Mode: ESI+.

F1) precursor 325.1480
70.0655:67[C4H8N+] 72.0812:12[C4H10N+] 84.0810:10[C5H10N+] 86.0966:24[C5H12N+] 110.0713:14[C5H8N3+] 116.0707:15[C5H10NO2+] 120.0808:30 136.0758:9[C8H10NO+] 183.1494:20[C10H19N2O+] 191.1183:10[C11H15N2O+] 211.1439:24[C11H19N2O2+] 212.0643:100[C6H11N3NaO4+] 213.1236:62[C10H17N2O3+] 262.1078:9 282.1421:8[C11H21N3NaO4+ (loss of HNCO)] 290.1017:29 308.1129:13 325.1479:92[C12H22N4NaO5+ (precursor)]
Best ion formula, uncertain: C12H22N4NaO5+. Retention 0.7 min.

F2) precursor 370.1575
70.0655:88[C4H8N+] 72.0811:27[C4H10N+] 84.0445:18[C4H6NO+] 84.0810:19[C5H10N+] 86.0965:20[C5H12N+] 110.0714:55[C5H8N3+] 116.0706:22[C5H10NO2+] 120.0807:27 136.0757:63[C8H10NO+] 166.0865:19[C9H12NO2+] 169.1337:25[C9H17N2O+] 173.0922:46[C7H13N2O3+] 197.1286:29[C10H17N2O2+] 222.0437:25 223.1078:100[C11H15N2O3+] 251.1021:22[C12H15N2O4+] 270.1451:27[C12H20N3O4+] 370.1615:18[C14H25N3NaO7+ (precursor)]
C14H25N3NaO7+; most likely C14H25N3O7 as [M+Na]+. No structure assigned. This ion alone may not settle the call. Retention 0.5 min.

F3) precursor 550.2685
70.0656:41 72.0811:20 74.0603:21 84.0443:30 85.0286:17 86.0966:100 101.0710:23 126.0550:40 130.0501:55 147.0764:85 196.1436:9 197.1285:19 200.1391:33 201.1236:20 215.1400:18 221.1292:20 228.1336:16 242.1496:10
Fragments with one fitting formula: 147.0764 C5H11N2O3+, 130.0501 C5H8NO3+, 101.0710 C4H9N2O+, 86.0966 C5H12N+, 85.0286 C4H5O2+, 84.0443 C4H6NO+, 74.0603 C3H8NO+, 72.0811 C4H10N+, 70.0656 C4H8N+. Possible markers: 86.0966 (leucine or isoleucine immonium), 84.0443 (glutamate or glutamine fragment), 70.0656 (proline immonium). Retention 0.7 min.

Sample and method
Organism or sample type: Mus musculus
Acquired on: Q Exactive
Run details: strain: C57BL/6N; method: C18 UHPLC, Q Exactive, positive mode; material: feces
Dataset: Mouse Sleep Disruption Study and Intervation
